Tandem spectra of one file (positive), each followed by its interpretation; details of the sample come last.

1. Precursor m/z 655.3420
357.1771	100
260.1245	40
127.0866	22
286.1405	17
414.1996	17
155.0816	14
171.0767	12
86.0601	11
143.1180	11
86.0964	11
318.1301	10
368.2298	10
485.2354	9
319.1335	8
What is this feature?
Ion formula probably C28H47N8O10+. Estimated probability 0.58. Eluted at 153 s.
Assigned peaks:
- 86.0601 C4H8NO+
- 86.0964 C5H12N+
- 127.0866 C6H11N2O+
- 143.1180 C7H15N2O+
- 155.0816 C7H11N2O2+
- 171.0767 C7H11N2O3+
- 368.2298 C17H30N5O4+
- 414.1996 C17H28N5O7+
- 485.2354 C20H33N6O8+

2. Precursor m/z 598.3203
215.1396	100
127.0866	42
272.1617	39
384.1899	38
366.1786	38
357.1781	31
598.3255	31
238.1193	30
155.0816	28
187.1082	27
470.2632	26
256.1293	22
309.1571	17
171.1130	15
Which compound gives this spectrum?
Ion C26H44N7O9+, likely [M+H]+ of C26H43N7O9; structure open. Estimated probability 0.83. Eluted at 162 s.
Assigned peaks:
- 127.0866 C6H11N2O+
- 155.0816 C7H11N2O2+
- 171.1130 C8H15N2O2+
- 187.1082 C8H15N2O3+
- 215.1396 C10H19N2O3+
- 238.1193 C11H16N3O3+
- 256.1293 C11H18N3O4+
- 357.1781 C15H25N4O6+
- 384.1899 C18H28N2O7+•
- 598.3255 C26H44N7O9+ (precursor)

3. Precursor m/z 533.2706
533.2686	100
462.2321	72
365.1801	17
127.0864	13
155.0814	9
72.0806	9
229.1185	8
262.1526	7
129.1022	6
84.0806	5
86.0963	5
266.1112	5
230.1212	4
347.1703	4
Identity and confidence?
Ion C23H38N6NaO7+, likely [M+Na]+ of C23H38N6O7; structure open. A better scan would help confirm this. Estimated probability 0.80. Eluted at 174 s.
Assigned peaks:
- 72.0806 C4H10N+
- 84.0806 C5H10N+
- 86.0963 C5H12N+
- 127.0864 C6H11N2O+
- 129.1022 C6H13N2O+
- 155.0814 C7H11N2O2+
- 229.1185 C10H17N2O4+
- 262.1526 C12H21N3NaO2+
- 266.1112 C10H17N3NaO4+
- 365.1801 C15H26N4NaO5+
- 462.2321 C20H33N5NaO6+
- 533.2686 C23H38N6NaO7+ (precursor)

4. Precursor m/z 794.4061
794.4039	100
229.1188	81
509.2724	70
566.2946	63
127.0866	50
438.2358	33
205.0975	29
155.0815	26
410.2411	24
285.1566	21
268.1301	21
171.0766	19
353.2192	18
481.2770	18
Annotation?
Fragments with one fitting formula: 171.0766 C7H11N2O3+, 155.0815 C7H11N2O2+, 127.0866 C6H11N2O+. Eluted at 174 s.

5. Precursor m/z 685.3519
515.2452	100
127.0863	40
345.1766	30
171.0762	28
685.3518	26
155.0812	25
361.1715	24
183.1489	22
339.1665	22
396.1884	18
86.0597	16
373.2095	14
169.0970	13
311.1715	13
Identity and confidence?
Fragments with one fitting formula: 171.0762 C7H11N2O3+, 86.0597 C4H8NO+. Eluted at 166 s.

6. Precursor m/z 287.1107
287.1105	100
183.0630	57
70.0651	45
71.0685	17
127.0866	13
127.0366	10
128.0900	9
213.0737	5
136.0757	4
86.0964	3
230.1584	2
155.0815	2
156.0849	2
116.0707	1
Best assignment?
Tentative formulas, best first: C9H15N6O5+ (score 0.09, explains 73%). Fragments with one fitting formula: 136.0757 C8H10NO+, 127.0866 C6H11N2O+, 70.0651 C4H8N+. Commonly read as 70.0651 (proline immonium), though other structures fit. Eluted at 169 s.

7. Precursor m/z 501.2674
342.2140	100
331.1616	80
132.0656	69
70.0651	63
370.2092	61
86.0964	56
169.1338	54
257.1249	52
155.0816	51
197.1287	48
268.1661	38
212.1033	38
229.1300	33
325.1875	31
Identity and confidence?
Ion C21H37N6O8+, likely [M+H]+ of C21H36N6O8; structure open. Estimated probability 0.81. Eluted at 152 s.
Assigned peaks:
- 70.0651 C4H8N+
- 86.0964 C5H12N+
- 132.0656 C5H10NO3+
- 155.0816 C7H11N2O2+
- 169.1338 C9H17N2O+
- 197.1287 C10H17N2O2+
- 212.1033 C9H14N3O3+
- 229.1300 C9H17N4O3+
- 257.1249 C10H17N4O4+
- 268.1661 C13H22N3O3+
- 325.1875 C15H25N4O4+
- 331.1616 C13H23N4O6+
- 342.2140 C15H28N5O4+
- 370.2092 C16H28N5O5+

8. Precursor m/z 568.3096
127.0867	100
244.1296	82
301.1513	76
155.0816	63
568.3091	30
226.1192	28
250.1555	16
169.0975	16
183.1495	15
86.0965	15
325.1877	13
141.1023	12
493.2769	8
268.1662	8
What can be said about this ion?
Ion C25H42N7O8+, likely [M+H]+ of C25H41N7O8; structure open. Estimated probability 0.77. Eluted at 165 s.
Assigned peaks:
- 86.0965 C5H12N+
- 127.0867 C6H11N2O+
- 141.1023 C7H13N2O+
- 155.0816 C7H11N2O2+
- 169.0975 C8H13N2O2+
- 183.1495 C10H19N2O+
- 226.1192 C10H16N3O3+
- 244.1296 C10H18N3O4+
- 250.1555 C13H20N3O2+
- 268.1662 C13H22N3O3+
- 301.1513 C12H21N4O5+
- 325.1877 C15H25N4O4+
- 493.2769 C23H37N6O6+
- 568.3091 C25H42N7O8+ (precursor)

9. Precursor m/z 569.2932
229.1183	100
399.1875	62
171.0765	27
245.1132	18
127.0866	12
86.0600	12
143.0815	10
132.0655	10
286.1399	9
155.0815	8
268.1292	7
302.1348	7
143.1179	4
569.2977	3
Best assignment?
Ion C25H41N6O9+, likely [M+H]+ of C25H40N6O9; structure open. Estimated probability 0.90. Eluted at 147 s.
Assigned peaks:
- 86.0600 C4H8NO+
- 127.0866 C6H11N2O+
- 132.0655 C5H10NO3+
- 143.0815 C6H11N2O2+
- 143.1179 C7H15N2O+
- 155.0815 C7H11N2O2+
- 171.0765 C7H11N2O3+
- 229.1183 C10H17N2O4+
- 245.1132 C10H17N2O5+
- 268.1292 C12H18N3O4+
- 286.1399 C12H20N3O5+
- 302.1348 C12H20N3O6+
- 399.1875 C17H27N4O7+
- 569.2977 C25H41N6O9+ (precursor)
Chance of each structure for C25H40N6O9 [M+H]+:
- 0.08 CC(C)CC(NC(=O)CN)C(=O)N1CC(O)CC1C(=O)NCC(=O)N1CCCC1C(=O)N1CC(O)CC1C(=O)O (in silico)
- 0.03 CCC(C)C(NC(=O)CN)C(=O)N1CC(O)CC1C(=O)NCC(=O)N1CCCC1C(=O)N1CC(O)CC1C(=O)O (in silico)
- 0.89 none of these

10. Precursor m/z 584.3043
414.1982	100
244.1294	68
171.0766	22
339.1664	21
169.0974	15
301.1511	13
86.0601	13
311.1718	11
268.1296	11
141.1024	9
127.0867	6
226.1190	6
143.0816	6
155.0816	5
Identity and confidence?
Ion formula probably C25H42N7O9+. Estimated probability 0.64. Eluted at 149 s.
Assigned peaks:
- 86.0601 C4H8NO+
- 127.0867 C6H11N2O+
- 141.1024 C7H13N2O+
- 143.0816 C6H11N2O2+
- 155.0816 C7H11N2O2+
- 169.0974 C8H13N2O2+
- 171.0766 C7H11N2O3+
- 226.1190 C10H16N3O3+
- 244.1294 C10H18N3O4+
- 301.1511 C12H21N4O5+
- 311.1718 C14H23N4O4+
- 414.1982 C17H28N5O7+

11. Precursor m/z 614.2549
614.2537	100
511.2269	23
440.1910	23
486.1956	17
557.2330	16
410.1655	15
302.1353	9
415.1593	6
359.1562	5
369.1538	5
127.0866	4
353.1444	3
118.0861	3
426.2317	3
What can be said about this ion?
Ion C26H37N7NaO9+, likely [M+Na]+ of C26H37N7O9; structure open. Estimated probability 0.78. Eluted at 151 s.
Assigned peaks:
- 118.0861 C5H12NO2+
- 127.0866 C6H11N2O+
- 359.1562 C14H23N4O7+
- 410.1655 C15H25N5NaO7+
- 415.1593 C18H24N4NaO6+
- 511.2269 C23H32N6NaO6+
- 557.2330 C24H34N6NaO8+
- 614.2537 C26H37N7NaO9+ (precursor)
Chance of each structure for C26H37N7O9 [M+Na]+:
- 0.13 CC(NC(=O)CNC(=O)C1CC(O)CN1C(=O)C(Cc1ccccc1)NC(=O)CN)C(=O)NC(C)C(=O)NCC(=O)O (in silico)
- 0.87 none of these

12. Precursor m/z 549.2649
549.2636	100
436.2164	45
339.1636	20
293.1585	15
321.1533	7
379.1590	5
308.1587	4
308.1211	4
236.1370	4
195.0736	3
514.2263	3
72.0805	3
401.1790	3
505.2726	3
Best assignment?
[M+Na]+ of C23H38N6O8; a weak lead is CC(C)CC(NC(=O)CN)C(=O)NC(C)C(=O)NCC(=O)N1CCCC1C(=O)N1C(O)CCC1C(=O)O or something close to it. Class: Polypeptides. Estimated probability 0.50. Eluted at 147 s.
Assigned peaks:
- 72.0805 C4H10N+
- 195.0736 C7H12N2NaO3+
- 236.1370 C10H19N3NaO2+
- 308.1587 C13H23N3NaO4+
- 379.1590 C15H24N4NaO6+
- 436.2164 C18H31N5NaO6+
- 549.2636 C23H38N6NaO8+ (precursor)

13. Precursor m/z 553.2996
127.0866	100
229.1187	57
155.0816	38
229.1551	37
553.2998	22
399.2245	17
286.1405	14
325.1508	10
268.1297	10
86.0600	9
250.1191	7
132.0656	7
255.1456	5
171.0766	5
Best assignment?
Ion C25H41N6O8+, likely [M+H]+ of C25H40N6O8; structure open. Estimated probability 0.81. Eluted at 174 s.
Assigned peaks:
- 86.0600 C4H8NO+
- 127.0866 C6H11N2O+
- 132.0656 C5H10NO3+
- 155.0816 C7H11N2O2+
- 171.0766 C7H11N2O3+
- 229.1187 C10H17N2O4+
- 229.1551 C11H21N2O3+
- 250.1191 C12H16N3O3+
- 255.1456 C11H19N4O3+
- 268.1297 C12H18N3O4+
- 286.1405 C12H20N3O5+
- 325.1508 C14H21N4O5+
- 399.2245 C18H31N4O6+
- 553.2998 C25H41N6O8+ (precursor)

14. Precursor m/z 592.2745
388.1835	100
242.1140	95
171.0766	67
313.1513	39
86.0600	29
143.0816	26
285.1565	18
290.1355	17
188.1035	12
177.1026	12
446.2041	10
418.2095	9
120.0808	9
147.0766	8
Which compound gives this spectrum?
Ion formula probably C26H43KN5O8+. This ion alone may not settle the call. Estimated probability 0.88. Eluted at 148 s.
Assigned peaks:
- 86.0600 C4H8NO+
- 120.0808 C8H10N+
- 143.0816 C6H11N2O2+
- 147.0766 C5H11N2O3+
- 171.0766 C7H11N2O3+
- 177.1026 C10H13N2O+
- 188.1035 C7H14N3O3+
- 242.1140 C10H16N3O4+
- 446.2041 C21H33KN3O5+

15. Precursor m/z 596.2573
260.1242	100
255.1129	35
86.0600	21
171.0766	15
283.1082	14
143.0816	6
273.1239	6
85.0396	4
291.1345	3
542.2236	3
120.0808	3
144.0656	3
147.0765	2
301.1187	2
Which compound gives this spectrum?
Fragments with one fitting formula: 171.0766 C7H11N2O3+, 143.0816 C6H11N2O2+, 86.0600 C4H8NO+. Eluted at 164 s.

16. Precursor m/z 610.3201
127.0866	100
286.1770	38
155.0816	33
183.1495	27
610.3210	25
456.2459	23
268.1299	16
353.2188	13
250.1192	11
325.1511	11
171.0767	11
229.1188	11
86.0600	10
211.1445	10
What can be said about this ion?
Ion formula probably C27H44N7O9+. Estimated probability 0.68. Eluted at 159 s.
Assigned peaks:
- 86.0600 C4H8NO+
- 127.0866 C6H11N2O+
- 155.0816 C7H11N2O2+
- 171.0767 C7H11N2O3+
- 183.1495 C10H19N2O+
- 211.1445 C11H19N2O2+
- 250.1192 C12H16N3O3+
- 325.1511 C14H21N4O5+
- 353.2188 C17H29N4O4+
- 456.2459 C20H34N5O7+
- 610.3210 C27H44N7O9+ (precursor)

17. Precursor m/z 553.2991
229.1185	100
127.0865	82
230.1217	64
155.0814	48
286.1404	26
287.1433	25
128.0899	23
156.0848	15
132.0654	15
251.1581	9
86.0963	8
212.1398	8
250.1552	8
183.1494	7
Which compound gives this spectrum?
Ion C25H41N6O8+, likely [M+H]+ of C25H40N6O8; structure open. Estimated probability 0.87. Eluted at 161 s.
Assigned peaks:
- 86.0963 C5H12N+
- 127.0865 C6H11N2O+
- 132.0654 C5H10NO3+
- 155.0814 C7H11N2O2+
- 183.1494 C10H19N2O+
- 212.1398 C10H18N3O2+
- 229.1185 C10H17N2O4+
- 250.1552 C13H20N3O2+
- 286.1404 C12H20N3O5+
- 287.1433 C21H19O+

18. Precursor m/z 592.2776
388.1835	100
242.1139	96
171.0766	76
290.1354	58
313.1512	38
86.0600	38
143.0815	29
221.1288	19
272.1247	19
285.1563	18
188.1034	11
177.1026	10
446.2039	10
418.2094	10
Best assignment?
Tentative formulas, best first: C31H38N5O7+ (score 0.09, explains 100%). Fragments with one fitting formula: 171.0766 C7H11N2O3+, 143.0815 C6H11N2O2+, 86.0600 C4H8NO+. Eluted at 148 s.

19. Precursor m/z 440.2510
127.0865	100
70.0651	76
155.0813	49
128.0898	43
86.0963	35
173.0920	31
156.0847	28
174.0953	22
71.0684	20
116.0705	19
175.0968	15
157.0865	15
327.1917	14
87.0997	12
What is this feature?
[M+H]+ of C20H33N5O6; a weak lead is CCC(C)C(NC(=O)C1CCCN1C(=O)CN)C(=O)NCC(=O)N1CCCC1C(=O)O or something close to it. Estimated probability 0.50. Eluted at 175 s.
Assigned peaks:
- 70.0651 C4H8N+
- 86.0963 C5H12N+
- 116.0705 C5H10NO2+
- 127.0865 C6H11N2O+
- 155.0813 C7H11N2O2+
- 173.0920 C7H13N2O3+
- 175.0968 C8H15O4+
- 327.1917 C16H27N2O5+
Chance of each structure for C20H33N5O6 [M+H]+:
- 0.18 CCC(C)C(NC(=O)C1CCCN1C(=O)CN)C(=O)NCC(=O)N1CCCC1C(=O)O
- 0.06 CC(C)CC(NC(=O)C1CCCN1C(=O)CN)C(=O)NCC(=O)N1CCCC1C(=O)O
- 0.76 none of these

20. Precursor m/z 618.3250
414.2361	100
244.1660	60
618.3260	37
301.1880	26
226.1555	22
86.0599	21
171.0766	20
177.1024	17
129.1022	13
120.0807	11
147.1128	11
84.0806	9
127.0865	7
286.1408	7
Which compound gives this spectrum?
Likely NCCCCC(NC(=O)C1CCCN1C(=O)CNC(=O)C1CC(O)CN1C(=O)C(Cc1ccccc1)NC(=O)CN)C(=O)O or a close isomer (C29H43N7O8, [M+H]+). Class: Carboxylic acids and derivatives. Estimated probability 0.75. Eluted at 155 s.
Assigned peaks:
- 84.0806 C5H10N+
- 86.0599 C4H8NO+
- 120.0807 C8H10N+
- 127.0865 C6H11N2O+
- 129.1022 C6H13N2O+
- 147.1128 C6H15N2O2+
- 171.0766 C7H11N2O3+
- 177.1024 C10H13N2O+
- 226.1555 C11H20N3O2+
- 244.1660 C11H22N3O3+
- 301.1880 C13H25N4O4+
- 618.3260 C29H44N7O8+ (precursor)
Chance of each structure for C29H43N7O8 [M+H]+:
- 0.75 NCCCCC(NC(=O)C1CCCN1C(=O)CNC(=O)C1CC(O)CN1C(=O)C(Cc1ccccc1)NC(=O)CN)C(=O)O
- 0.25 none of these

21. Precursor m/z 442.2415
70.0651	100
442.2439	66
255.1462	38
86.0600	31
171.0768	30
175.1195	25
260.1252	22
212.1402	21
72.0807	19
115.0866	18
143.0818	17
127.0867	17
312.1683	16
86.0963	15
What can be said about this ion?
Fragments with one fitting formula: 171.0768 C7H11N2O3+, 143.0818 C6H11N2O2+, 127.0867 C6H11N2O+, 115.0866 C5H11N2O+, 86.0963 C5H12N+, 86.0600 C4H8NO+, 72.0807 C4H10N+, 70.0651 C4H8N+. Commonly read as 70.0651 (proline immonium), though other structures fit. Eluted at 148 s.

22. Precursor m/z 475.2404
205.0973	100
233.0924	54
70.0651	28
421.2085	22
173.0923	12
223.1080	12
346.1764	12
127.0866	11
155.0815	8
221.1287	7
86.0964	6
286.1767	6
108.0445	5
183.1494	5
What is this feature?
Ion formula probably C20H35N4O9+. This spectrum alone may not be enough to confirm it. Estimated probability 0.65. Eluted at 152 s.
Assigned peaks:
- 70.0651 C4H8N+
- 86.0964 C5H12N+
- 108.0445 C6H6NO+
- 127.0866 C6H11N2O+
- 155.0815 C7H11N2O2+
- 173.0923 C7H13N2O3+
- 183.1494 C10H19N2O+
- 205.0973 C11H13N2O2+
- 221.1287 C12H17N2O2+
- 223.1080 C11H15N2O3+
- 233.0924 C12H13N2O3+
- 286.1767 C13H24N3O4+
- 346.1764 C18H24N3O4+
- 421.2085 C20H29N4O6+

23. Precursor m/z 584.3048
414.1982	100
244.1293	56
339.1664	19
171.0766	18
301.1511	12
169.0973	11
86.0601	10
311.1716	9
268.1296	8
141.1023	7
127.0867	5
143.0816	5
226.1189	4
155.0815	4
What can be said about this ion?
Ion formula probably C25H42N7O9+. Estimated probability 0.64. Eluted at 153 s.
Assigned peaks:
- 86.0601 C4H8NO+
- 127.0867 C6H11N2O+
- 141.1023 C7H13N2O+
- 143.0816 C6H11N2O2+
- 169.0973 C8H13N2O2+
- 171.0766 C7H11N2O3+
- 226.1189 C10H16N3O3+
- 244.1293 C10H18N3O4+
- 301.1511 C12H21N4O5+
- 311.1716 C14H23N4O4+
- 414.1982 C17H28N5O7+

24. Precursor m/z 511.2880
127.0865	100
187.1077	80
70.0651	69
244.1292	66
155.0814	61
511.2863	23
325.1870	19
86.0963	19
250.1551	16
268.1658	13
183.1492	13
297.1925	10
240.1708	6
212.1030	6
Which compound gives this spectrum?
Ion formula probably C23H39N6O7+. Estimated probability 0.58. Eluted at 175 s.
Assigned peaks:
- 70.0651 C4H8N+
- 86.0963 C5H12N+
- 127.0865 C6H11N2O+
- 155.0814 C7H11N2O2+
- 183.1492 C10H19N2O+
- 187.1077 C8H15N2O3+
- 212.1030 C9H14N3O3+
- 240.1708 C12H22N3O2+
- 244.1292 C10H18N3O4+
- 250.1551 C13H20N3O2+
- 268.1658 C13H22N3O3+
- 297.1925 C14H25N4O3+
- 325.1870 C15H25N4O4+
- 511.2863 C23H39N6O7+ (precursor)
Chance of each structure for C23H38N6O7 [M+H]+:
- 0.10 CC(C)CC(NC(=O)C1CCCN1C(=O)CN)C(=O)NCC(=O)N1CCCC1C(=O)NC(C)C(=O)O (in silico)
- 0.90 none of these

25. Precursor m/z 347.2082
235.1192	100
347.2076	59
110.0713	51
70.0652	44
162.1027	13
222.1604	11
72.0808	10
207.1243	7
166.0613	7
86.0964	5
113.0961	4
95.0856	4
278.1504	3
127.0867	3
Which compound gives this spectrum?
Tentative formulas, best first: C18H27N4O3+ (score 0.90, explains 97%). Top candidate: [M+H]+ of C18H26N4O3. Under C18H27N4O3+: fragments: 235.1192 C11H15N4O2+, 222.1604 C12H20N3O+, 207.1243 C10H15N4O+, 166.0613 C7H8N3O2+, 162.1027 C9H12N3+, 113.0961 C7H13O+, 110.0713 C5H8N3+, 86.0964 C5H12N+, 72.0808 C4H10N+, 70.0652 C4H8N+. Eluted at 170 s.

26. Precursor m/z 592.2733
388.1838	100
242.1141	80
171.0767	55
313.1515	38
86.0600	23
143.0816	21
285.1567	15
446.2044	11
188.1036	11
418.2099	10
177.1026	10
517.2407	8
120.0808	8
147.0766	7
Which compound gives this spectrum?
Ion C26H38N7O9+, likely [M+H]+ of C26H37N7O9; structure open. Estimated probability 0.82. Eluted at 152 s.
Assigned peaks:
- 86.0600 C4H8NO+
- 120.0808 C8H10N+
- 143.0816 C6H11N2O2+
- 147.0766 C5H11N2O3+
- 171.0767 C7H11N2O3+
- 177.1026 C10H13N2O+
- 188.1036 C7H14N3O3+
- 285.1567 C12H21N4O4+
- 313.1515 C13H21N4O5+
- 388.1838 C15H26N5O7+
- 446.2044 C21H28N5O6+
- 517.2407 C24H33N6O7+
Chance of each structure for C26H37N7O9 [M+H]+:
- 0.15 CC(NC(=O)CNC(=O)C1CC(O)CN1C(=O)C(Cc1ccccc1)NC(=O)CN)C(=O)NC(C)C(=O)NCC(=O)O (in silico)
- 0.85 none of these

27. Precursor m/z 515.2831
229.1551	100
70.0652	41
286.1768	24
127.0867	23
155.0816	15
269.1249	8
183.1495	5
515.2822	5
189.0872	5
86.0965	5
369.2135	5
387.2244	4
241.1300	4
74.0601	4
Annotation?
Ion C22H39N6O8+, likely [M+H]+ of C22H38N6O8; structure open. Estimated probability 0.76. Eluted at 171 s.
Assigned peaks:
- 70.0652 C4H8N+
- 86.0965 C5H12N+
- 127.0867 C6H11N2O+
- 155.0816 C7H11N2O2+
- 183.1495 C10H19N2O+
- 189.0872 C7H13N2O4+
- 229.1551 C11H21N2O3+
- 269.1249 C11H17N4O4+
- 286.1768 C13H24N3O4+
- 369.2135 C17H29N4O5+
- 387.2244 C17H31N4O6+
- 515.2822 C22H39N6O8+ (precursor)

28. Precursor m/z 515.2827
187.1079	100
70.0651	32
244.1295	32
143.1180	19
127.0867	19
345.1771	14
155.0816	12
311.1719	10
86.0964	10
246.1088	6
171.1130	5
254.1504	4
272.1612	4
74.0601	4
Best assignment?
Ion C22H39N6O8+, likely [M+H]+ of C22H38N6O8; structure open. A better scan would help confirm this. Estimated probability 0.72. Eluted at 163 s.
Assigned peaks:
- 70.0651 C4H8N+
- 86.0964 C5H12N+
- 127.0867 C6H11N2O+
- 143.1180 C7H15N2O+
- 155.0816 C7H11N2O2+
- 171.1130 C8H15N2O2+
- 187.1079 C8H15N2O3+
- 244.1295 C10H18N3O4+
- 246.1088 C9H16N3O5+
- 254.1504 C12H20N3O3+
- 311.1719 C14H23N4O4+
- 345.1771 C14H25N4O6+

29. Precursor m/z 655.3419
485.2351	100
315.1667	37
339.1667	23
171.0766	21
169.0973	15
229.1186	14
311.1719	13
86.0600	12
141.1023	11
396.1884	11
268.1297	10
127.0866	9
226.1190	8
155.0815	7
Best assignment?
Ion C28H47N8O10+, likely [M+H]+ of C28H46N8O10; structure open. Estimated probability 0.80. Eluted at 165 s.
Assigned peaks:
- 86.0600 C4H8NO+
- 127.0866 C6H11N2O+
- 141.1023 C7H13N2O+
- 155.0815 C7H11N2O2+
- 169.0973 C8H13N2O2+
- 171.0766 C7H11N2O3+
- 226.1190 C10H16N3O3+
- 229.1186 C10H17N2O4+
- 396.1884 C17H26N5O6+
- 485.2351 C20H33N6O8+

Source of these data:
Sample origin: Burkholderia
Acquired on: Orbitrap ID-X
Study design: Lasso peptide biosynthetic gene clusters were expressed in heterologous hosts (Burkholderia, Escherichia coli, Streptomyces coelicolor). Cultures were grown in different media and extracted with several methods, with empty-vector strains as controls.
Method: Orbitrap ID-X LC-MS/MS
Medium: 2S4G
Extract: butanol
Study: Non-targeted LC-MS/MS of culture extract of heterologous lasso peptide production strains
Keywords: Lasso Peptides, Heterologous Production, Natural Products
